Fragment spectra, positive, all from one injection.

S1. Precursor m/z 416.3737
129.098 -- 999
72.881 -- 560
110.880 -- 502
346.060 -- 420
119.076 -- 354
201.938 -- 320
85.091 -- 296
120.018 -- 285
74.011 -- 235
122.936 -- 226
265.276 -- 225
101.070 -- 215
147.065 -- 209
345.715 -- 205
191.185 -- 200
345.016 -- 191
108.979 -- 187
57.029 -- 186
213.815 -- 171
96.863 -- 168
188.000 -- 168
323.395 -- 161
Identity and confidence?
Ion formula probably C24H50NO4+. Much of the strong signal is not assigned to this ion. RT = 59.9 min

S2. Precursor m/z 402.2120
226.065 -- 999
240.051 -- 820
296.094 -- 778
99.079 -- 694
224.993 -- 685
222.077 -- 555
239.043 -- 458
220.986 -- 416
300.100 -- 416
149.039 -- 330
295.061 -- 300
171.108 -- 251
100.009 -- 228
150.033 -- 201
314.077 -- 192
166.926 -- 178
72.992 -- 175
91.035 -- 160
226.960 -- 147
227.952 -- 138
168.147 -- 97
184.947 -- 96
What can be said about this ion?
Reads as siloxane background ion. This scan alone may not settle the call. Estimated probability 0.93. RT = 59.9 min

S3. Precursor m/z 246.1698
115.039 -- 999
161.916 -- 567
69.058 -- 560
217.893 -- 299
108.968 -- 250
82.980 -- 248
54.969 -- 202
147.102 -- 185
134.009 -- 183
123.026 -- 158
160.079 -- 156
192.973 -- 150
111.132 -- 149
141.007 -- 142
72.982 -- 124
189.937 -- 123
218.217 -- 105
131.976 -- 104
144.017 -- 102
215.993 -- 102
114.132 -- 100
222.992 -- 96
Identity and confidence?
Ion formula probably C12H24NO4+. Much of the strong signal is not assigned to this ion. RT = 59.9 min

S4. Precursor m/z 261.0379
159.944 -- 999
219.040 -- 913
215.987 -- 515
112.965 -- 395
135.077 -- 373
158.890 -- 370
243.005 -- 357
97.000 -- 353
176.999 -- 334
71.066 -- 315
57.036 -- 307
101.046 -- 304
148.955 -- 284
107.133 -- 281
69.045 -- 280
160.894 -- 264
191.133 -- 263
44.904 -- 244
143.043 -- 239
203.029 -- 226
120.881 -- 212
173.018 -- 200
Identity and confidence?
Unknown. RT = 59.9 min

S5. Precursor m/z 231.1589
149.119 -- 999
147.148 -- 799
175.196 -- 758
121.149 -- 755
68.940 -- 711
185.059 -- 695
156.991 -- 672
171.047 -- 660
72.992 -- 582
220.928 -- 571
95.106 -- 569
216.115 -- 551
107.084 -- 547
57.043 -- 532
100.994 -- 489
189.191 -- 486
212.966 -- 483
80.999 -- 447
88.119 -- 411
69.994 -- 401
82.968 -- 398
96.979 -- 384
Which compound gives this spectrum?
Ion formula probably C12H23O4+. This scan alone may not settle the call. Much of the strong signal is not assigned to this ion. RT = 59.9 min

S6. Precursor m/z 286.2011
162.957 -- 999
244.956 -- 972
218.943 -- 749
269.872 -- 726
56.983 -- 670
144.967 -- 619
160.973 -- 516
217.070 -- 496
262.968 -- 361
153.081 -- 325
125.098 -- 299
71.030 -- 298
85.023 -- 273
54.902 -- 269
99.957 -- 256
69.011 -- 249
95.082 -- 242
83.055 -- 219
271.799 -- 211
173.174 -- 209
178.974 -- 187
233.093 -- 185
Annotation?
Not annotated. RT = 59.9 min

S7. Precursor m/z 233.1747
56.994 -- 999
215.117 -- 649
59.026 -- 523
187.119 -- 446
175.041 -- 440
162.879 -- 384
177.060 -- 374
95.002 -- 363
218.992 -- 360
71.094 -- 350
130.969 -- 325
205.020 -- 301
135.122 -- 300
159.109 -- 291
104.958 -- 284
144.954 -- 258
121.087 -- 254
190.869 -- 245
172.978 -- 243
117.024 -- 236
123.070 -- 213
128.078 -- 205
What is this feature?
Ion formula probably C12H25O4+. This scan alone may not settle the call. Much of the strong signal is not assigned to this ion. RT = 59.9 min

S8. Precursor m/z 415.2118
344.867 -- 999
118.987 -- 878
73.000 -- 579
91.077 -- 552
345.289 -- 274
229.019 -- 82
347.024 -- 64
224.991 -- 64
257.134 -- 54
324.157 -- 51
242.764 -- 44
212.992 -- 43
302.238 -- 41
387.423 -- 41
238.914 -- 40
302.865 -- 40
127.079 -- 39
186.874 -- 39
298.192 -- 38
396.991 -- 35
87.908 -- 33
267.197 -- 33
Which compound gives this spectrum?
Ion formula probably C24H31O6+. This scan alone may not settle the call. Much of the strong signal is not assigned to this ion. RT = 59.9 min

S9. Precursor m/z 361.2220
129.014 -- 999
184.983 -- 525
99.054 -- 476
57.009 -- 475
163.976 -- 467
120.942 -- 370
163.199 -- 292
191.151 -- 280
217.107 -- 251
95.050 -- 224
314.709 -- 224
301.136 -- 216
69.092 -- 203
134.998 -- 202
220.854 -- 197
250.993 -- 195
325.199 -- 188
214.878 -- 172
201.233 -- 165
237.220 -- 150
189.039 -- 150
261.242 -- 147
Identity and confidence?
Ion formula probably C18H33O7+. Much of the strong signal is not assigned to this ion. RT = 59.9 min

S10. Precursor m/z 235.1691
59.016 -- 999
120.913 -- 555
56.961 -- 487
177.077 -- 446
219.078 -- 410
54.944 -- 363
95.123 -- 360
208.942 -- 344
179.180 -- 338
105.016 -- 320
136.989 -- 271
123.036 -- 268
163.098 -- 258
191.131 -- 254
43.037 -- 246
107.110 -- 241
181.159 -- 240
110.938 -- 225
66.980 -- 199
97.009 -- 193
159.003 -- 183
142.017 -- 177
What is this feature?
Ion formula probably C15H23O2+. Much of the strong signal is not assigned to this ion. RT = 59.9 min

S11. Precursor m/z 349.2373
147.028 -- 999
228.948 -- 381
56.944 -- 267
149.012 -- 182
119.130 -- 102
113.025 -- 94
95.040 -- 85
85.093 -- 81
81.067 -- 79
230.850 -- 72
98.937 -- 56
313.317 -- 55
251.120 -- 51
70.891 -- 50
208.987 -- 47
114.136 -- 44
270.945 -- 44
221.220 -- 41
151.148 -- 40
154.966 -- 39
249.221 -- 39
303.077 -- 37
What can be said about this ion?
Ion formula probably C21H33O4+. Much of the strong signal is not assigned to this ion. RT = 59.8 min

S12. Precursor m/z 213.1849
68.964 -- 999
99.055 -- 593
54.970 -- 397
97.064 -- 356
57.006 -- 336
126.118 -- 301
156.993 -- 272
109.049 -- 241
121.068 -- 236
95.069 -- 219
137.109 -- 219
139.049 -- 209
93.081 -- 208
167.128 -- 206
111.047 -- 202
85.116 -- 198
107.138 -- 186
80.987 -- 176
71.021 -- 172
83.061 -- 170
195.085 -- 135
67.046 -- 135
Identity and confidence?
Ion formula probably C13H25O2+. Much of the strong signal is not assigned to this ion. RT = 59.9 min

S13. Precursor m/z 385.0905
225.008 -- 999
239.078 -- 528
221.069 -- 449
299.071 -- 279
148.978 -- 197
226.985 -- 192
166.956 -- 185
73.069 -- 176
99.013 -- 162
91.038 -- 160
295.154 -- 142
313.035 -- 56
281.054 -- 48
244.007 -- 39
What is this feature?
Reads as siloxane background ion. This scan alone may not settle the call. Estimated probability 0.93. RT = 59.9 min

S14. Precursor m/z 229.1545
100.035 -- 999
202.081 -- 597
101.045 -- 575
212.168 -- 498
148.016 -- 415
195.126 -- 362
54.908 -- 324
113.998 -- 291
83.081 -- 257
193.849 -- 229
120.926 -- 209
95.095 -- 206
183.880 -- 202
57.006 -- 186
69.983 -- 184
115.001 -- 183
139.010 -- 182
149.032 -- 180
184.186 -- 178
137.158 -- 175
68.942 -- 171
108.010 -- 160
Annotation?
Ion formula probably C11H21N2O3+. This scan alone may not settle the call. Much of the strong signal is not assigned to this ion. RT = 60.0 min

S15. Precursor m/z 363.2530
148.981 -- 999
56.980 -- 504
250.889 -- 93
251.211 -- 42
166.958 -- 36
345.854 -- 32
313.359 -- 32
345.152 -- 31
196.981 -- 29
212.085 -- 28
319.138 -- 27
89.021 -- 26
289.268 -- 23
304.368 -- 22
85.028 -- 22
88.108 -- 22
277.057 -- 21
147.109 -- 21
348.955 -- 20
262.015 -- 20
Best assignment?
Ion formula probably C22H35O4+. Much of the strong signal is not assigned to this ion. RT = 59.9 min

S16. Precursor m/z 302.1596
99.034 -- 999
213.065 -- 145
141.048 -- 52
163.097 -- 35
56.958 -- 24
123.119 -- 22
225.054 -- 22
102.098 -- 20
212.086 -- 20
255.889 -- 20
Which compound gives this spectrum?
The ion is C14H24NO6+. This scan alone may not settle the call. Much of the strong signal is not assigned to this ion. RT = 60.0 min

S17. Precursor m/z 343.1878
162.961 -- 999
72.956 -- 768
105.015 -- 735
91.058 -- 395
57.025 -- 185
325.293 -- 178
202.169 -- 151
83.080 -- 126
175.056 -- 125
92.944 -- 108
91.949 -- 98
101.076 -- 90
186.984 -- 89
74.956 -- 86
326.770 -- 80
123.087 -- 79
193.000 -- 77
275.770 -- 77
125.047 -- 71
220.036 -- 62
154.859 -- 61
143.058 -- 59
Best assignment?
Mass differences fit C2H8NO4P to 202.169. RT = 59.9 min

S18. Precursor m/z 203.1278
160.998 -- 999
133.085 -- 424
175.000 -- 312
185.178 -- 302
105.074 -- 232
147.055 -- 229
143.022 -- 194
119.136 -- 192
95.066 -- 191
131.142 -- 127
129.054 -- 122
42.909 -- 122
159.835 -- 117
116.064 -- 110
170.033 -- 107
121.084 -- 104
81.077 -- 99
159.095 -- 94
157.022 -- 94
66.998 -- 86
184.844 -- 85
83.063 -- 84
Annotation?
Ion formula probably C10H19O4+. May be an in-source fragment. RT = 59.9 min

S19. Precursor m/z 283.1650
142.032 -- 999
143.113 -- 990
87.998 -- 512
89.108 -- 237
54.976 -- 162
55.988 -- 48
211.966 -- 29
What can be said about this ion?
Ion formula probably C14H23N2O4+. This scan alone may not settle the call. Much of the strong signal is not assigned to this ion. RT = 60.0 min

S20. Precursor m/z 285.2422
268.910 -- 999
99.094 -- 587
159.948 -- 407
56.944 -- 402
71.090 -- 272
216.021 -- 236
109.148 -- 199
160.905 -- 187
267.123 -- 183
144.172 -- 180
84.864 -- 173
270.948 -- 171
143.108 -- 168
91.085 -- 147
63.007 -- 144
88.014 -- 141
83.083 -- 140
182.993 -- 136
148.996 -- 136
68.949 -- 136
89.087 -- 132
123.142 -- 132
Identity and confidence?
Ion formula probably C17H33O3+. Much of the strong signal is not assigned to this ion. RT = 59.9 min

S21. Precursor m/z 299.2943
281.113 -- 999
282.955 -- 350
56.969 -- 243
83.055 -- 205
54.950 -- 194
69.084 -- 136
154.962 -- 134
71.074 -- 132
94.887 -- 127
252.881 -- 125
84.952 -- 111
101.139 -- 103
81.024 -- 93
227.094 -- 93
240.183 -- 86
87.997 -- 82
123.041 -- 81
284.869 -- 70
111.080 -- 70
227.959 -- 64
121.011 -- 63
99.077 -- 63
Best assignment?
Ion formula probably C19H39O2+. RT = 59.9 min

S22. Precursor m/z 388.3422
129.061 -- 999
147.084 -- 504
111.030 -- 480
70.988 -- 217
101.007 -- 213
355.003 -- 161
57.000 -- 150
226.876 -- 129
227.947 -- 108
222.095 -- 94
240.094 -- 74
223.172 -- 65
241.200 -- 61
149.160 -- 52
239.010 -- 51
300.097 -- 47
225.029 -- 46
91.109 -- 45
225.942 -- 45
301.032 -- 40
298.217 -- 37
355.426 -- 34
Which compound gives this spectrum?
Ion formula probably C22H46NO4+. This scan alone may not settle the call. Much of the strong signal is not assigned to this ion. RT = 59.9 min

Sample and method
Species: Homo sapiens
Acquired on: Orbitrap Eclipse
Preparation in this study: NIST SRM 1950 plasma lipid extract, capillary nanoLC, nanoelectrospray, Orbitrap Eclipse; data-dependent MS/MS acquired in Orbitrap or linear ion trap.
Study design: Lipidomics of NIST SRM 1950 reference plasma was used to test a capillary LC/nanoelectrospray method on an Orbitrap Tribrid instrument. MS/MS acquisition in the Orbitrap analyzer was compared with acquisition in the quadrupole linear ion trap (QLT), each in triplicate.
Method: MS/MS in quadrupole linear ion trap
Material: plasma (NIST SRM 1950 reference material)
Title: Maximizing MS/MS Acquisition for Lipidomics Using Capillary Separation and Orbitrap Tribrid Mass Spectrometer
Keywords: lipidomics, nanoLC, tribrid instrument
